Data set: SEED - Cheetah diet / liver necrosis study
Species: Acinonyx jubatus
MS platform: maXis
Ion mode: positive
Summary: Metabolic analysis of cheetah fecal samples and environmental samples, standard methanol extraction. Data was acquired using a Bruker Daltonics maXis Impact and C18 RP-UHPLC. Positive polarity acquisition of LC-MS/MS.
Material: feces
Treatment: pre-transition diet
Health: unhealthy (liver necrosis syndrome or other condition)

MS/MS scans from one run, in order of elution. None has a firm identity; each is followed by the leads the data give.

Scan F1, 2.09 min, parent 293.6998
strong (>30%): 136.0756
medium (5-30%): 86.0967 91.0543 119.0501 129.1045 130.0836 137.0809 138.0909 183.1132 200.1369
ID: Fragments with one fitting formula: 91.0543 C7H7+, 86.0967 C5H12N+.

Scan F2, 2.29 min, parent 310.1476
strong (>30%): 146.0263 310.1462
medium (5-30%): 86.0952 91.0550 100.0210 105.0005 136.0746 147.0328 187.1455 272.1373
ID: Tentative formulas, best first: C16H24NO3S+ (score 0.27, explains 45%).

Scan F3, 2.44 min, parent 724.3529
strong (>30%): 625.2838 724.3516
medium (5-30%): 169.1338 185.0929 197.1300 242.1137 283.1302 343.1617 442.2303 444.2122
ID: C32H50N7O12+; most likely C32H49N7O12 as [M+H]+. No structure assigned. This scan alone may not settle the call. Confidence 0.81.
Fragment ions: 724.3516: C32H50N7O12+ precursor; 625.2838: C27H41N6O11+ (C5H9NO lost); 444.2122: C23H30N3O6+; 343.1617: C14H23N4O6+; 283.1302: C14H15N6O+; 169.1338: C9H17N2O+
Possible structures for C32H49N7O12 [M+H]+ (probability): CC(C)C(N)C(=O)N1CCCC1C(=O)NC(CO)C(=O)NCC(=O)NC(C(=O)NC(C(=O)NC(Cc1ccc(O)cc1)C(=O)O)C(C)O)C(C)O (in silico): 15%; other: 85%

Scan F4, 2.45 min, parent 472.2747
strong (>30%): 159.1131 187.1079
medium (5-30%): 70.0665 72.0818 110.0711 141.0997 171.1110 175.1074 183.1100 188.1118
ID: Ion formula probably C21H38N5O7+. Confidence 0.53.
Fragment ions: 187.1079: C8H15N2O3+; 175.1074: C7H15N2O3+; 159.1131: C7H15N2O2+; 110.0711: C5H8N3+

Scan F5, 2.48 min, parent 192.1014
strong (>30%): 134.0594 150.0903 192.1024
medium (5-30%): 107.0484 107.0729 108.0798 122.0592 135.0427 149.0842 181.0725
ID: Composition C11H14NO2+; not identified further. This scan alone may not settle the call. Confidence 0.91.
Fragment ions: 192.1024: C11H14NO2+ precursor; 150.0903: C9H12NO+ (C2H2O lost); 149.0842: C9H11NO+•; 134.0594: C8H8NO+ (C3H6O lost); 122.0592: C7H8NO+ (C4H6O lost); 108.0798: C7H10N+ (C4H4O2 lost); 107.0729: C7H9N+•; 107.0484: C7H7O+ (C4H7NO lost)

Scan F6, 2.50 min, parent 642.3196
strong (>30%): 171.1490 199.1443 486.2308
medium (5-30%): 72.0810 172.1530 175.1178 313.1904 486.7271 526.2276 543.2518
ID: Fragments with one fitting formula: 171.1490 C9H19N2O+, 72.0810 C4H10N+.

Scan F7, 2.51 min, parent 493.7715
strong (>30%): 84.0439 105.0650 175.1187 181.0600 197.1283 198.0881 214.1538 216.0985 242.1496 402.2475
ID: Fragments with one fitting formula: 105.0650 C3H9N2O2+, 84.0439 C4H6NO+.

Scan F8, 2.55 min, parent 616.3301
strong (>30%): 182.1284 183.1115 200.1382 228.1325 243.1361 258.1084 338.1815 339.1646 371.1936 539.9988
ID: C26H46N7O10+; most likely C26H45N7O10 as [M+H]+. No structure assigned. Confidence 0.89.
Fragment ions: 243.1361: C14H17N3O+•; 228.1325: C8H16N6O2+•; 200.1382: C9H18N3O2+; 182.1284: C9H16N3O+
Possible structures for C26H45N7O10 [M+H]+ (probability): CC(C)CC(NC(=O)C(CCC(=O)O)NC(=O)C(CCC(N)=O)NC(=O)C(NC(=O)C(N)CCC(N)=O)C(C)C)C(=O)O (in silico): 14%; CCC(C)C(NC(=O)C(CCC(=O)O)NC(=O)C(CCC(N)=O)NC(=O)C(NC(=O)C(N)CCC(N)=O)C(C)C)C(=O)O (in silico): 4%; other: 82%

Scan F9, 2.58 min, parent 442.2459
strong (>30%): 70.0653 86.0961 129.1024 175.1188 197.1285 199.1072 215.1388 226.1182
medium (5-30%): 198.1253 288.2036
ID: Fragments with one fitting formula: 129.1024 C6H13N2O+, 86.0961 C5H12N+, 70.0653 C4H8N+.

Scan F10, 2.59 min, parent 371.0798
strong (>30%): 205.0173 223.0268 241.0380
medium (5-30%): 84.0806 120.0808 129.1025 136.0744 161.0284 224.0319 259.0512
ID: Reads as metal adduct ion. This scan alone may not settle the call. Confidence 0.77.

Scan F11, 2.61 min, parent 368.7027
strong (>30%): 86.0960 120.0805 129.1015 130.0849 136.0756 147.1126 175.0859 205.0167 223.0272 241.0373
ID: Fragments with one fitting formula: 147.1126 C6H15N2O2+, 136.0756 C8H10NO+, 120.0805 C8H10N+, 86.0960 C5H12N+.

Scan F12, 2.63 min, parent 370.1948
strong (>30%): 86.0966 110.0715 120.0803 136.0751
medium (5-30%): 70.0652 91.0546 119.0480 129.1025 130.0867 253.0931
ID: Fragments with one fitting formula: 130.0867 C6H12NO2+, 129.1025 C6H13N2O+, 120.0803 C8H10N+, 91.0546 C7H7+, 86.0966 C5H12N+, 70.0652 C4H8N+.

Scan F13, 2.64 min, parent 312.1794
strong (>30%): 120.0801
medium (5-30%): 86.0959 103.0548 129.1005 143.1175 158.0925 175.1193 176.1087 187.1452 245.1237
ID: Fragments with one fitting formula: 120.0801 C8H10N+, 103.0548 C8H7+, 86.0959 C5H12N+. Tentative formulas, best first: C16H26NO5+ (score 0.20, explains 37%).

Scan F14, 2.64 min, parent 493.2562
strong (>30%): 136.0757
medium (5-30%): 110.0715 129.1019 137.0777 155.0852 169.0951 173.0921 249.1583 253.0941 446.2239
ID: Fragments with one fitting formula: 173.0921 C7H13N2O3+, 155.0852 C12H11+, 136.0757 C8H10NO+, 129.1019 C6H13N2O+.

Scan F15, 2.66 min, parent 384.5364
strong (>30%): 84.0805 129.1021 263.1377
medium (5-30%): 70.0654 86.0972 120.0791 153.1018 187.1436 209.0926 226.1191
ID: Fragments with one fitting formula: 129.1021 C6H13N2O+, 84.0805 C5H10N+, 70.0654 C4H8N+.

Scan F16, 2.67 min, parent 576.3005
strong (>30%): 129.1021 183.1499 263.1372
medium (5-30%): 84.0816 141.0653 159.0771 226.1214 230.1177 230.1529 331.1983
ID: Fragments with one fitting formula: 141.0653 C6H9N2O2+, 129.1021 C6H13N2O+.

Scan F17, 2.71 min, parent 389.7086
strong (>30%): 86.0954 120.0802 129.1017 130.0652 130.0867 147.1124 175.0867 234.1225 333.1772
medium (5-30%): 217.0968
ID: Fragments with one fitting formula: 147.1124 C6H15N2O2+, 130.0867 C6H12NO2+, 130.0652 C9H8N+, 120.0802 C8H10N+.

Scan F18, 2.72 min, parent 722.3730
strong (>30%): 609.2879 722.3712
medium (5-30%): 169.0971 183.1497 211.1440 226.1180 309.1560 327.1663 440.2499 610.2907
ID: C33H52N7O11+; most likely C33H51N7O11 as [M+H]+. No structure assigned. Confidence 0.87.
Fragment ions: 722.3712: C33H52N7O11+ precursor; 609.2879: C27H41N6O10+; 327.1663: C14H23N4O5+; 309.1560: C14H21N4O4+; 226.1180: C10H16N3O3+; 211.1440: C11H19N2O2+; 183.1497: C10H19N2O+; 169.0971: C8H13N2O2+

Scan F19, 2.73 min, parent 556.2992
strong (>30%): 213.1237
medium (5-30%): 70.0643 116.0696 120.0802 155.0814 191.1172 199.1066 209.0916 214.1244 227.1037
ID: C25H42N5O9+; most likely C25H41N5O9 as [M+H]+. No structure assigned. This scan alone may not settle the call. Confidence 0.91.
Fragment ions: 213.1237: C10H17N2O3+; 209.0916: C10H13N2O3+; 199.1066: C9H15N2O3+; 191.1172: C11H15N2O+; 155.0814: C7H11N2O2+; 120.0802: C8H10N+; 116.0696: C5H10NO2+; 70.0643: C4H8N+
Possible structures for C25H41N5O9 [M+H]+ (probability): CC(=O)NC(C(=O)NC(C(=O)NC(C(=O)N1CCCC1C(=O)N1CCCC1C(=O)O)C(C)C)C(C)O)C(C)O (in silico): 19%; other: 81%

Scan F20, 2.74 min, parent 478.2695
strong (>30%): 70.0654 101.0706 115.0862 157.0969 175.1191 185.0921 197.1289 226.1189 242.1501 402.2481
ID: Ion formula probably C28H36N3O4+. Another ion of the same compound would help confirm this. Confidence 0.52.
Fragment ions: 242.1501: C11H20N3O3+; 226.1189: C10H16N3O3+; 197.1289: C10H17N2O2+; 185.0921: C8H13N2O3+; 157.0969: C7H13N2O2+; 115.0862: C5H11N2O+; 101.0706: C4H9N2O+; 70.0654: C4H8N+

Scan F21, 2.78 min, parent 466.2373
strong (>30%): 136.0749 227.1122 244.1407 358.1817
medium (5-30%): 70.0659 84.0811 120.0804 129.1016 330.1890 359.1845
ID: Fragments with one fitting formula: 120.0804 C8H10N+, 84.0811 C5H10N+.

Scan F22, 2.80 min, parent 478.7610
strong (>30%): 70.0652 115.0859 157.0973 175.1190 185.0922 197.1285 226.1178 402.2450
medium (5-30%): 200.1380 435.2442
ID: Fragments with one fitting formula: 157.0973 C7H13N2O2+, 115.0859 C5H11N2O+, 70.0652 C4H8N+.

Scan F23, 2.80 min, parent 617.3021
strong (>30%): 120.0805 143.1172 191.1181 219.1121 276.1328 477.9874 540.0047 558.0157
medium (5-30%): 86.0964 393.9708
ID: Fragments with one fitting formula: 120.0805 C8H10N+, 86.0964 C5H12N+.

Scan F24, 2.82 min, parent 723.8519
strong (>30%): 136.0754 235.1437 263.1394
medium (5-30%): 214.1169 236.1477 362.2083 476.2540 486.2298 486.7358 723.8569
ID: Fragments with one fitting formula: 136.0754 C8H10NO+.

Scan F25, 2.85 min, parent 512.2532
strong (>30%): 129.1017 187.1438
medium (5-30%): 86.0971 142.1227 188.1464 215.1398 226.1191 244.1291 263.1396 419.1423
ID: Fragments with one fitting formula: 142.1227 C8H16NO+.

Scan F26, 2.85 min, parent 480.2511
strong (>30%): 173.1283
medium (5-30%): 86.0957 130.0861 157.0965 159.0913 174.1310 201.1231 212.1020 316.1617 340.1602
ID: Fragments with one fitting formula: 173.1283 C8H17N2O2+, 159.0913 C10H11N2+, 130.0861 C6H12NO2+, 86.0957 C5H12N+.

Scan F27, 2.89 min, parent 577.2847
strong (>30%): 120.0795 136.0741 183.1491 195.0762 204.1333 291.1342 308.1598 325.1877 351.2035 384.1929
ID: Tentative formulas, best first: C32H41N4O4S+ (score 0.17, explains 90%); C28H41N4O9+ (score 0.08, explains 90%).

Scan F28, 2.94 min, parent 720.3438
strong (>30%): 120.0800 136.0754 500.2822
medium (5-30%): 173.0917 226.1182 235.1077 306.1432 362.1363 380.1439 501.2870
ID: Fragments with one fitting formula: 173.0917 C7H13N2O3+, 136.0754 C8H10NO+, 120.0800 C8H10N+.

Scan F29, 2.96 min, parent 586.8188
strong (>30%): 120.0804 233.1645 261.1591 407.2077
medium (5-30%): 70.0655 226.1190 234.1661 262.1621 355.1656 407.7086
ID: Fragments with one fitting formula: 120.0804 C8H10N+, 70.0655 C4H8N+.

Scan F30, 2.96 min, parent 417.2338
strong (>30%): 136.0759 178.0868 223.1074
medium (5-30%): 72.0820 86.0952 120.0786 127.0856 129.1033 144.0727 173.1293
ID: Fragments with one fitting formula: 136.0759 C8H10NO+.
